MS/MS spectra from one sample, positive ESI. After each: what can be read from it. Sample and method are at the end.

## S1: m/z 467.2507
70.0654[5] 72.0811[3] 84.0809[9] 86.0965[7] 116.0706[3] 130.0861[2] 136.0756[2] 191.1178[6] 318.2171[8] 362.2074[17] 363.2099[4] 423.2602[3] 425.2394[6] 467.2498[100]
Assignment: Best ion formula, uncertain: C22H35N4O7+. RT 1.8 min.
Annotated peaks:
467.2498: precursor
425.2394: C20H33N4O6+ (loss of C2H2O)
423.2602: C21H35N4O5+ (loss of CO2)
362.2074: C19H28N3O4+
318.2171: C18H28N3O2+
191.1178: C11H15N2O+
136.0756: C8H10NO+
116.0706: C5H10NO2+
86.0965: C5H12N+
84.0809: C5H10N+
72.0811: C4H10N+
70.0654: C4H8N+

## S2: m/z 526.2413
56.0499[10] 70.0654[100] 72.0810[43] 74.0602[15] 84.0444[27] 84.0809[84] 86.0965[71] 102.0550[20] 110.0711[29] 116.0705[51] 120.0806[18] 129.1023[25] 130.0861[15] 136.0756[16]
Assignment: By mass alone: 120.0806 C8H10N+, 116.0705 C5H10NO2+, 102.0550 C4H8NO2+, 86.0965 C5H12N+, 84.0809 C5H10N+, 84.0444 C4H6NO+, 74.0602 C3H8NO+, 72.0810 C4H10N+, 70.0654 C4H8N+, 56.0499 C3H6N+. Often a marker: 120.0806 (phenylalanine immonium), 86.0965 (leucine or isoleucine immonium), 84.0809 (lysine or pipecolate immonium); isomers are possible. No formula scored well. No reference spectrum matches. RT 1.8 min.

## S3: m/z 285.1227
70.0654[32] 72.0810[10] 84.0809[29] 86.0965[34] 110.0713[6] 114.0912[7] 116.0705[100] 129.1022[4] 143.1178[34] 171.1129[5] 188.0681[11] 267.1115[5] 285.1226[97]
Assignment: Best ion formula, uncertain: C14H18N2NaO3+. RT 1.8 min.
Annotated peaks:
285.1226: precursor
267.1115: C14H16N2NaO2+ (loss of H2O)
188.0681: C9H11NNaO2+ (loss of C5H7NO)
171.1129: C8H15N2O2+
143.1178: C7H15N2O+
129.1022: C6H13N2O+
116.0705: C5H10NO2+
114.0912: C6H12NO+
86.0965: C5H12N+
84.0809: C5H10N+
72.0810: C4H10N+
70.0654: C4H8N+

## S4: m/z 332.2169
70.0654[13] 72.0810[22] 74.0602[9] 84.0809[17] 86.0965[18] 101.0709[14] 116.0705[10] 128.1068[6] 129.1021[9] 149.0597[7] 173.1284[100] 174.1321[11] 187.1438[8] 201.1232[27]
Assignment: C15H30N3O5+; most likely C15H29N3O5 as [M+H]+. No structure assigned. RT 1.8 min.
Structure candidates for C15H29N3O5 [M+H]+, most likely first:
Thr-Val-Leu, CC(C)CC(NC(=O)C(NC(=O)C(N)C(C)O)C(C)C)C(=O)O (20%)
Thr-Val-Ile, CCC(C)C(NC(=O)C(NC(=O)C(N)C(C)O)C(C)C)C(=O)O (14%)
not listed (66%)
Annotated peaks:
201.1232: C9H17N2O3+
187.1438: C9H19N2O2+
173.1284: C8H17N2O2+
149.0597: C9H9O2+
129.1021: C6H13N2O+
128.1068: C7H14NO+
116.0705: C5H10NO2+
101.0709: C4H9N2O+
86.0965: C5H12N+
84.0809: C5H10N+
74.0602: C3H8NO+
72.0810: C4H10N+
70.0654: C4H8N+

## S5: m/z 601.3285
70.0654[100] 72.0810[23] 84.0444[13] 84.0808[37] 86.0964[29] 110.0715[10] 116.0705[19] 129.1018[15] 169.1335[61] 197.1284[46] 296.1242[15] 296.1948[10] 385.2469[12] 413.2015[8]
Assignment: By mass alone: 116.0705 C5H10NO2+, 86.0964 C5H12N+, 84.0808 C5H10N+, 84.0444 C4H6NO+, 72.0810 C4H10N+, 70.0654 C4H8N+. Often a marker: 86.0964 (leucine or isoleucine immonium), 84.0808 (lysine or pipecolate immonium), 70.0654 (proline immonium); isomers are possible. No formula scored well. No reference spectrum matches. RT 1.8 min.

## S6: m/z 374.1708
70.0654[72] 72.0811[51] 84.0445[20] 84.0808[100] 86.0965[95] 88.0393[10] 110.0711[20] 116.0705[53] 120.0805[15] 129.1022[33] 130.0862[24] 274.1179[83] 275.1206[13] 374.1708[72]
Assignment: By mass alone: 120.0805 C8H10N+, 116.0705 C5H10NO2+, 88.0393 C3H6NO2+, 86.0965 C5H12N+, 84.0808 C5H10N+, 84.0445 C4H6NO+, 72.0811 C4H10N+, 70.0654 C4H8N+. Often a marker: 86.0965 (leucine or isoleucine immonium), 84.0808 (lysine or pipecolate immonium), 84.0445 (glutamate or glutamine fragment); isomers are possible. Ranked ion formulas (unconfirmed): C19H24N3O5+ (score 0.49, explains 97%). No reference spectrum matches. RT 1.8 min.

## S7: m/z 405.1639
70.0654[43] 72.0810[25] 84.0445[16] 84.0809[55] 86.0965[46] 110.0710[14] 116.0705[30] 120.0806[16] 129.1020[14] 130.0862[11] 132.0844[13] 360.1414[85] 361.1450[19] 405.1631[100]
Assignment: Precursor loses CH3NO to 360.1414. By mass alone: 120.0806 C8H10N+, 116.0705 C5H10NO2+, 86.0965 C5H12N+, 84.0809 C5H10N+, 84.0445 C4H6NO+, 72.0810 C4H10N+, 70.0654 C4H8N+. Often a marker: 120.0806 (phenylalanine immonium), 86.0965 (leucine or isoleucine immonium), 84.0809 (lysine or pipecolate immonium); isomers are possible. Ranked ion formulas (unconfirmed): C24H25N2O2S+ (score 0.19, explains 87%). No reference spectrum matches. RT 1.8 min.

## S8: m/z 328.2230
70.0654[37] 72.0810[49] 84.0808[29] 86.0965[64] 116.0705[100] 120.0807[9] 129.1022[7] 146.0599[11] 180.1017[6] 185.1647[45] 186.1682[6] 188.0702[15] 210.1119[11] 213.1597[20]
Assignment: Tentatively Leu-Val-Pro, CC(C)CC(N)C(=O)NC(C(=O)N1CCCC1C(=O)O)C(C)C or a related isomer (C16H29N3O4, [M+H]+). RT 1.8 min.
Structure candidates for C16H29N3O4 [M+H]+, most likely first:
Ile-Val-Pro, CCC(C)C(N)C(=O)NC(C(=O)N1CCCC1C(=O)O)C(C)C (10%)
Val-Ile-Pro, CCC(C)C(NC(=O)C(N)C(C)C)C(=O)N1CCCC1C(=O)O (8%)
Leu-Val-Pro, CC(C)CC(N)C(=O)NC(C(=O)N1CCCC1C(=O)O)C(C)C (6%)
Val-Leu-Pro, CC(C)CC(NC(=O)C(N)C(C)C)C(=O)N1CCCC1C(=O)O (4%)
not listed (72%)
Annotated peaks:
213.1597: C11H21N2O2+
210.1119: C11H16NO3+
185.1647: C10H21N2O+
180.1017: C10H14NO2+
146.0599: C9H8NO+
129.1022: C6H13N2O+
120.0807: C8H10N+
116.0705: C5H10NO2+
86.0965: C5H12N+
84.0808: C5H10N+
72.0810: C4H10N+
70.0654: C4H8N+

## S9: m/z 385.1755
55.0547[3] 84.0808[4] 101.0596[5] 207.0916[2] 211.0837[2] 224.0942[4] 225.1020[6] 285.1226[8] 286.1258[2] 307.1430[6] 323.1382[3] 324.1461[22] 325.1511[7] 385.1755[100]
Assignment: By mass alone: 84.0808 C5H10N+, 55.0547 C4H7+. Often a marker: 84.0808 (lysine or pipecolate immonium); isomers are possible. No formula scored well. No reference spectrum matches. RT 1.8 min.

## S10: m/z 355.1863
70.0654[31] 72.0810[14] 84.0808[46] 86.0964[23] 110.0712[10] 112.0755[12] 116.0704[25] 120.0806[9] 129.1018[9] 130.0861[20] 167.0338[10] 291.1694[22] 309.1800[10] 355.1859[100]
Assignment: Precursor loses CH2O2 to 309.1800, CH2O2 + H2O to 291.1694. Ranked ion formulas (unconfirmed): C17H27N2O6+ (score 0.85, explains 96%). The first would be C17H26N2O6 as [M+H]+. Assuming C17H27N2O6+: fragments: 309.1800 C16H25N2O4+, 291.1694 C16H23N2O3+, 167.0338 C8H7O4+, 129.1018 C6H13N2O+, 120.0806 C8H10N+, 116.0704 C5H10NO2+, 112.0755 C6H10NO+, 86.0964 C5H12N+, 84.0808 C5H10N+, 72.0810 C4H10N+, 70.0654 C4H8N+. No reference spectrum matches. RT 1.8 min.

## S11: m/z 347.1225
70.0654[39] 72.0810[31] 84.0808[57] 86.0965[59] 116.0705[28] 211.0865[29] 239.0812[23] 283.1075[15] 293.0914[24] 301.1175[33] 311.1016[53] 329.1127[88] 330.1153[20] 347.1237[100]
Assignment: Best ion formula, uncertain: C17H19N2O6+. The call may need more than this one scan. RT 1.8 min.
Structure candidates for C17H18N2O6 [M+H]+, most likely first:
O=C(O)c1cc2c([nH]c3ccccc32)c(C(O)CC(O)C(O)CO)n1 (in silico) (10%)
not listed (90%)
Annotated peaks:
347.1237: precursor
329.1127: C17H17N2O5+ (loss of H2O)
311.1016: C17H15N2O4+ (loss of 2 H2O)
301.1175: C16H17N2O4+ (loss of CH2O2)
293.0914: C17H13N2O3+ (loss of 3 H2O)
283.1075: C16H15N2O3+ (loss of CH2O2 + H2O)
239.0812: C14H11N2O2+
211.0865: C13H11N2O+
116.0705: C5H10NO2+
86.0965: C5H12N+
84.0808: C5H10N+
72.0810: C4H10N+
70.0654: C4H8N+

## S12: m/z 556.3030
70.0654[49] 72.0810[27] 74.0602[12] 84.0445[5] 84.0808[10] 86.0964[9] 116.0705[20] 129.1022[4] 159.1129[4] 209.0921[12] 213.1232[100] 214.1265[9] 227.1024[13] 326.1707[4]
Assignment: By mass alone: 116.0705 C5H10NO2+, 86.0964 C5H12N+, 84.0808 C5H10N+, 74.0602 C3H8NO+, 72.0810 C4H10N+, 70.0654 C4H8N+. Often a marker: 70.0654 (proline immonium); isomers are possible. No formula scored well. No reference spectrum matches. RT 1.8 min.

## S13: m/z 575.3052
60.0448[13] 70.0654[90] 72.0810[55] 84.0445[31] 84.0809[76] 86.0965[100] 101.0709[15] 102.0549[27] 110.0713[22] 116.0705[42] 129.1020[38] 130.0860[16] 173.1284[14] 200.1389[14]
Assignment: Best ion formula, uncertain: C24H43N6O10+. This scan alone may not settle the call. RT 1.9 min.
Annotated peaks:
200.1389: C9H18N3O2+
173.1284: C8H17N2O2+
129.1020: C6H13N2O+
116.0705: C5H10NO2+
110.0713: C5H8N3+
102.0549: C4H8NO2+
101.0709: C4H9N2O+
86.0965: C5H12N+
84.0809: C5H10N+
84.0445: C4H6NO+
72.0810: C4H10N+
70.0654: C4H8N+
60.0448: C2H6NO+

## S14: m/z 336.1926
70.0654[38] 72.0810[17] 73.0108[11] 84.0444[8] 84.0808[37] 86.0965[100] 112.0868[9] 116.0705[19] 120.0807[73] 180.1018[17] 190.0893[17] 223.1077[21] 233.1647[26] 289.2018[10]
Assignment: Tentatively Phe-Leu-Gly, CC(C)CC(NC(=O)C(N)Cc1ccccc1)C(=O)NCC(=O)O or a related isomer (C17H25N3O4, [M+H]+). RT 1.9 min.
Annotated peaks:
233.1647: C14H21N2O+
223.1077: C11H15N2O3+
180.1018: C10H14NO2+
120.0807: C8H10N+
116.0705: C5H10NO2+
112.0868: C5H10N3+
86.0965: C5H12N+
84.0808: C5H10N+
84.0444: C4H6NO+
72.0810: C4H10N+
70.0654: C4H8N+

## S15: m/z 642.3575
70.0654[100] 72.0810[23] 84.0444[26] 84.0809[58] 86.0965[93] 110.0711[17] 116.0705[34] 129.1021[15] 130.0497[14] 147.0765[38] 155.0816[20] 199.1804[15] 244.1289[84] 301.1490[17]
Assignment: By mass alone: 130.0497 C5H8NO3+, 116.0705 C5H10NO2+, 86.0965 C5H12N+, 84.0809 C5H10N+, 84.0444 C4H6NO+, 72.0810 C4H10N+, 70.0654 C4H8N+. Often a marker: 86.0965 (leucine or isoleucine immonium), 84.0809 (lysine or pipecolate immonium), 84.0444 (glutamate or glutamine fragment); isomers are possible. No formula scored well. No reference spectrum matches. RT 1.9 min.

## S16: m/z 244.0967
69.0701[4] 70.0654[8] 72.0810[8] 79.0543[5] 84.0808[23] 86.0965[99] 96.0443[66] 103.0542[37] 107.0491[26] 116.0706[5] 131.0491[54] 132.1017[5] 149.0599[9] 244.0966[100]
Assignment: Best ion formula, uncertain: C14H14NO3+. RT 1.9 min.
Structure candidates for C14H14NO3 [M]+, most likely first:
2-(3-hydroxypyridin-1-ium-1-yl)-3-phenylpropanoate, O=C(O)C(Cc1ccccc1)[n+]1cccc(O)c1 (30%)
not listed (70%)
Annotated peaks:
244.0966: precursor
149.0599: C9H9O2+ (loss of C5H5NO)
131.0491: C9H7O+
107.0491: C7H7O+
103.0542: C8H7+
96.0443: C5H6NO+
79.0543: C6H7+
70.0654: C4H8N+
69.0701: C5H9+

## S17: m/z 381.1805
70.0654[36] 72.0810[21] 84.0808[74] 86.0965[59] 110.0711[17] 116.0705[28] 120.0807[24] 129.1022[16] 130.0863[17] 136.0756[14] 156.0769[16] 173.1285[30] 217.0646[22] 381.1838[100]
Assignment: Ranked ion formulas (unconfirmed): C22H25N2O4+ (score 0.51, explains 95%). The first would be C22H24N2O4 as [M+H]+. Assuming C22H25N2O4+: peaks explained: 217.0646 C16H9O+, 173.1285 C8H17N2O2+, 136.0756 C8H10NO+, 129.1022 C6H13N2O+, 120.0807 C8H10N+, 116.0705 C5H10NO2+, 86.0965 C5H12N+, 84.0808 C5H10N+, 72.0810 C4H10N+, 70.0654 C4H8N+. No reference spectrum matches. RT 1.9 min.

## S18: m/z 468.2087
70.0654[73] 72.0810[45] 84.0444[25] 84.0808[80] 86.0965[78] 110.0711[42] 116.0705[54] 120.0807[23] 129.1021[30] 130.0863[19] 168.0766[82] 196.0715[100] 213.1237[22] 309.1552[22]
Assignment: C20H30N5O8+; most likely C20H29N5O8 as [M+H]+. No structure assigned. RT 1.9 min.
Annotated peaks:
213.1237: C10H17N2O3+
196.0715: C8H10N3O3+
168.0766: C7H10N3O2+
129.1021: C6H13N2O+
120.0807: C8H10N+
116.0705: C5H10NO2+
110.0711: C5H8N3+
86.0965: C5H12N+
84.0808: C5H10N+
84.0444: C4H6NO+
72.0810: C4H10N+
70.0654: C4H8N+

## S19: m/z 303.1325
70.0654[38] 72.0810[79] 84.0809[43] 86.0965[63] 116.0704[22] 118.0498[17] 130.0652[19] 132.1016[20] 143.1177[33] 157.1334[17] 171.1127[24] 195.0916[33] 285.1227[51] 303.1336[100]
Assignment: [M+H]+ of C16H18N2O4; best candidate, uncertain: Aspergillspin B, OCC(O)C(O)CC(O)c1nccc2c1[nH]c1ccccc12. This scan alone may not settle the call. RT 1.9 min.
Structure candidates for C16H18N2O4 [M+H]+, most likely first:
Aspergillspin B, OCC(O)C(O)CC(O)c1nccc2c1[nH]c1ccccc12 (52%)
not listed (48%)
Annotated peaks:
303.1336: precursor
285.1227: C16H17N2O3+ (loss of H2O)
195.0916: C13H11N2+
171.1127: C8H15N2O2+
132.1016: C6H14NO2+
130.0652: C9H8N+
118.0498: C4H8NO3+
116.0704: C5H10NO2+
86.0965: C5H12N+
84.0809: C5H10N+
72.0810: C4H10N+
70.0654: C4H8N+

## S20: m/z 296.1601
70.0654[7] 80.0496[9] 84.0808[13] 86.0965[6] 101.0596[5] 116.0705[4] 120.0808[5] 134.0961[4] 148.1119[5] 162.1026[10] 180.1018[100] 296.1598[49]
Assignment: Composition C14H22N3O4+; not identified further. This scan alone may not settle the call. RT 1.9 min.
Structure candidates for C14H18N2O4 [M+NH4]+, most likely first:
tyrosyl-proline, NC(Cc1ccc(O)cc1)C(=O)N1CCCC1C(=O)O (12%)
prolyltyrosine, O=C(O)C(Cc1ccc(O)cc1)NC(=O)C1CCCN1 (4%)
not listed (84%)
Annotated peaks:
296.1598: precursor
180.1018: C10H14NO2+
162.1026: C9H12N3+
148.1119: C10H14N+
134.0961: C9H12N+
120.0808: C8H10N+
116.0705: C5H10NO2+
101.0596: C5H9O2+
86.0965: C5H12N+
84.0808: C5H10N+
80.0496: C5H6N+
70.0654: C4H8N+

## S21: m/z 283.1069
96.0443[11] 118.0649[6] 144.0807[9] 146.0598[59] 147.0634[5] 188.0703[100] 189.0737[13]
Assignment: Composition C16H15N2O3+; not identified further. This scan alone may not settle the call. RT 1.9 min.
Structure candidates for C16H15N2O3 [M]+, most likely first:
O=C(O)C(Cc1c[nH]c2ccccc12)[n+]1cccc(O)c1 (in silico) (18%)
not listed (82%)
Annotated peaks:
188.0703: C11H10NO2+ (loss of C5H5NO)
146.0598: C9H8NO+
144.0807: C10H10N+
118.0649: C8H8N+
96.0443: C5H6NO+

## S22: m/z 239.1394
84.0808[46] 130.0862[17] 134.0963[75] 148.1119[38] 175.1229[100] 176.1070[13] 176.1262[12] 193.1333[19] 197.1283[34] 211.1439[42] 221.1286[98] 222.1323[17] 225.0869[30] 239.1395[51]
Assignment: C12H19N2O3+; most likely C12H18N2O3 as [M+H]+. No structure assigned. Class: Carboxylic acids and derivatives. RT 1.9 min.
Annotated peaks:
239.1395: precursor
221.1286: C12H17N2O2+ (loss of H2O)
211.1439: C11H19N2O2+ (loss of CO)
197.1283: C10H17N2O2+ (loss of C2H2O)
193.1333: C11H17N2O+ (loss of CH2O2)
176.1070: C11H14NO+ (loss of CH5NO2)
175.1229: C11H15N2+ (loss of CH2O2 + H2O)
148.1119: C10H14N+ (loss of C2H5NO3)
134.0963: C9H12N+
84.0808: C5H10N+

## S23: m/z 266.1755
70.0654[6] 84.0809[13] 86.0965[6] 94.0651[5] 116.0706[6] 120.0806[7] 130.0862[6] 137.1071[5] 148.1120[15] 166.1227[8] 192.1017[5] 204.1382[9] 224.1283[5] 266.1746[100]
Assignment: [M+H]+ of C15H23NO3; best candidate, uncertain: oxprenolol, C=CCOc1ccccc1OCC(O)CNC(C)C. RT 1.9 min.
Structure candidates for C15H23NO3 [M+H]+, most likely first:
oxprenolol, C=CCOc1ccccc1OCC(O)CNC(C)C (67%)
not listed (33%)
Annotated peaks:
266.1746: precursor
224.1283: C12H18NO3+ (loss of C3H6)
204.1382: C13H18NO+ (loss of C2H6O2)
192.1017: C11H14NO2+ (loss of C4H10O)
166.1227: C10H16NO+
148.1120: C10H14N+
120.0806: C8H10N+
116.0706: C5H10NO2+
94.0651: C6H8N+
86.0965: C5H12N+
84.0809: C5H10N+
70.0654: C4H8N+

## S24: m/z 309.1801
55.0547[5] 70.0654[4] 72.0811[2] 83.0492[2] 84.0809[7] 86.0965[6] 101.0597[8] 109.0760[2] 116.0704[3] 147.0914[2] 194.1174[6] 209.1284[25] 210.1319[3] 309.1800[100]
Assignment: Best ion formula, uncertain: C16H25N2O4+. This scan alone may not settle the call. RT 1.9 min.
Annotated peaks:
309.1800: precursor
209.1284: C11H17N2O2+
194.1174: C11H16NO2+
147.0914: C9H11N2+
116.0704: C5H10NO2+
109.0760: C6H9N2+
101.0597: C5H9O2+
86.0965: C5H12N+
84.0809: C5H10N+
83.0492: C5H7O+
72.0811: C4H10N+
70.0654: C4H8N+
55.0547: C4H7+

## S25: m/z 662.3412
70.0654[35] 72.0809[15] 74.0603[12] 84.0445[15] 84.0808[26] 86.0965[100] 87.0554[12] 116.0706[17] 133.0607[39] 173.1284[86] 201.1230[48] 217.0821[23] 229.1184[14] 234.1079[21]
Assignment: By mass alone: 116.0706 C5H10NO2+, 87.0554 C3H7N2O+, 86.0965 C5H12N+, 84.0808 C5H10N+, 84.0445 C4H6NO+, 74.0603 C3H8NO+, 72.0809 C4H10N+, 70.0654 C4H8N+. Often a marker: 86.0965 (leucine or isoleucine immonium), 84.0808 (lysine or pipecolate immonium), 70.0654 (proline immonium); isomers are possible. No formula scored well. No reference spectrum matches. RT 1.9 min.

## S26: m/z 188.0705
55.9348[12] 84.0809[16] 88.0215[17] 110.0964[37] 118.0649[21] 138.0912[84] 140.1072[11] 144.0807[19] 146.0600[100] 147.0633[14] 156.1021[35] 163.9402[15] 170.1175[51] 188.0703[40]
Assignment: Best ion formula, uncertain: C11H10NO2+. Much of the strong signal is not assigned to this ion. RT 1.9 min.

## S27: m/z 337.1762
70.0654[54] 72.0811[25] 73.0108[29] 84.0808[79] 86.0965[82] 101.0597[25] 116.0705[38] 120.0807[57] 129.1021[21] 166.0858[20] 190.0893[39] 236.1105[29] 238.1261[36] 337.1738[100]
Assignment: Best ion formula, uncertain: C17H25N2O5+. RT 1.9 min.
Annotated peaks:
337.1738: precursor
166.0858: C9H12NO2+
129.1021: C6H13N2O+
120.0807: C8H10N+
116.0705: C5H10NO2+
101.0597: C5H9O2+
86.0965: C5H12N+
84.0808: C5H10N+
72.0811: C4H10N+
70.0654: C4H8N+

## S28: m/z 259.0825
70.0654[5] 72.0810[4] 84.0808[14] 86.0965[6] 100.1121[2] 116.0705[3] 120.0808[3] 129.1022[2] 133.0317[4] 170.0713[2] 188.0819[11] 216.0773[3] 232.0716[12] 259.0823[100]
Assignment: Best ion formula, uncertain: C12H11N4O3+. This scan alone may not settle the call. RT 1.9 min.

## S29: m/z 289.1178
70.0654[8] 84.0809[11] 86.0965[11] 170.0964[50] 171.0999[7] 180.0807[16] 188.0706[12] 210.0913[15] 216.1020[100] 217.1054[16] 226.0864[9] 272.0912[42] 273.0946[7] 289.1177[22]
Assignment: [M+H]+ of C15H16N2O4; best candidate, uncertain: O=C(O)CCC1NC(C(=O)O)Cc2c1[nH]c1ccccc21. RT 1.9 min.
Structure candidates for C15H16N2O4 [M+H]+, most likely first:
O=C(O)CCC1NC(C(=O)O)Cc2c1[nH]c1ccccc21 (56%)
O=C(O)CCC1(C(=O)O)NCCc2c1[nH]c1ccccc21 (4%)
not listed (40%)
Annotated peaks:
289.1177: precursor
272.0912: C15H14NO4+ (loss of NH3)
226.0864: C14H12NO2+ (loss of CH5NO2)
216.1020: C13H14NO2+ (loss of C2H3NO2)
210.0913: C14H12NO+ (loss of CH5NO3)
188.0706: C11H10NO2+
180.0807: C13H10N+
170.0964: C12H12N+
86.0965: C5H12N+
84.0809: C5H10N+
70.0654: C4H8N+

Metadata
Organism: Mus musculus
Mass spectrometer: Q Exactive
Strain: C57BL/6N
Method: C18 UHPLC, Q Exactive, positive mode
Material: feces
Project: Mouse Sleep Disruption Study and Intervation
